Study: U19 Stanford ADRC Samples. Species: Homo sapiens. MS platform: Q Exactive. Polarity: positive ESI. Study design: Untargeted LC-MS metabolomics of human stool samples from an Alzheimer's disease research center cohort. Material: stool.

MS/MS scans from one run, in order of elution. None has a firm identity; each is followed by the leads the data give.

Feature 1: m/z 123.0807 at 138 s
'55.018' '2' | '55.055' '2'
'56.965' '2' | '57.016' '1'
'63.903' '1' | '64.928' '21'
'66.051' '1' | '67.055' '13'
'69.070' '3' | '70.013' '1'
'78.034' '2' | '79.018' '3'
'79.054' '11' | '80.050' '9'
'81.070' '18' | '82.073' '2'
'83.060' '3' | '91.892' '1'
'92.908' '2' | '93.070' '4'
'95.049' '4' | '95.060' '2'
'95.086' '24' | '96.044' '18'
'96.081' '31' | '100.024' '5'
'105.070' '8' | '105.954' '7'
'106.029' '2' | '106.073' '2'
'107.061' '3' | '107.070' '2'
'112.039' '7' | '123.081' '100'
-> C8H11O+; most likely C8H10O as [M+H]+. No structure assigned.

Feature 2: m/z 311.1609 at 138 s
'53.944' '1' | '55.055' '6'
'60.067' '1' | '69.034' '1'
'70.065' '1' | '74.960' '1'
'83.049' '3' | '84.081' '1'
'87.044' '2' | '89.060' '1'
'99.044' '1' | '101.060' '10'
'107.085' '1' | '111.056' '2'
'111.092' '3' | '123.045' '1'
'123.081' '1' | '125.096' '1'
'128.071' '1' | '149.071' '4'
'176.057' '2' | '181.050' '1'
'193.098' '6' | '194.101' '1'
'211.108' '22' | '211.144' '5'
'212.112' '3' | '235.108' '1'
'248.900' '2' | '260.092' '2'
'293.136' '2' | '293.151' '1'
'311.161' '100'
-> C15H23N2O5+; most likely C15H22N2O5 as [M+H]+. No structure assigned. A better scan would help confirm this.
Peaks: 311.161 C15H23N2O5+ precursor; 293.151 C15H21N2O4+; 235.108 C12H15N2O3+; 211.144 C11H19N2O2+; 211.108 C10H15N2O3+; 193.098 C10H13N2O2+; 181.050 C9H9O4+; 149.071 C8H9N2O+; 125.096 C8H13O+; 123.081 C8H11O+; 123.045 C7H7O2+; 111.092 C6H11N2+; 111.056 C5H7N2O+; 107.085 C8H11+; 101.060 C5H9O2+; 99.044 C5H7O2+; 89.060 C4H9O2+; 87.044 C4H7O2+; 84.081 C5H10N+; 83.049 C5H7O+; 70.065 C4H8N+; 69.034 C4H5O+; 55.055 C4H7+

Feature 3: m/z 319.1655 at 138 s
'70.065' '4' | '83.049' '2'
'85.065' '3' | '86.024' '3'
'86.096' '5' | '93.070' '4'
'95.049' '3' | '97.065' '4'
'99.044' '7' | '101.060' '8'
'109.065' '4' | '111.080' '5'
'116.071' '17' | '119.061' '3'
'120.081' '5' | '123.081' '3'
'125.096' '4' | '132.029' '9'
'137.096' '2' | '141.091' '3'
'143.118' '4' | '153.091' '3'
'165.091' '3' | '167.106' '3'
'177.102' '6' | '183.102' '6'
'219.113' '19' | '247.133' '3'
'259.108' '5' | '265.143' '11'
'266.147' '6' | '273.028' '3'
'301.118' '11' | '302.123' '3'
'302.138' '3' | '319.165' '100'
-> Candidate ion formulas, none certain: C17H23N2O4+ (89% of fragment height). If C17H23N2O4+: assigned ions: 265.143 C15H21O4+, 259.108 C14H15N2O3+, 247.133 C15H19O3+, 219.113 C12H15N2O2+, 183.102 C10H15O3+, 177.102 C10H13N2O+, 167.106 C10H15O2+, 165.091 C10H13O2+, 153.091 C9H13O2+, 143.118 C7H15N2O+, 141.091 C8H13O2+, 137.096 C9H13O+, 132.029 C4H6NO4+, 125.096 C8H13O+, 123.081 C8H11O+, 120.081 C8H10N+, 119.061 C7H7N2+, 116.071 C5H10NO2+, 111.080 C7H11O+, 109.065 C7H9O+, 101.060 C5H9O2+, 99.044 C5H7O2+, 97.065 C6H9O+, 95.049 C6H7O+, 93.070 C7H9+, 86.096 C5H12N+, 86.024 C3H4NO2+, 85.065 C5H9O+, 83.049 C5H7O+, 70.065 C4H8N+. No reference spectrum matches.
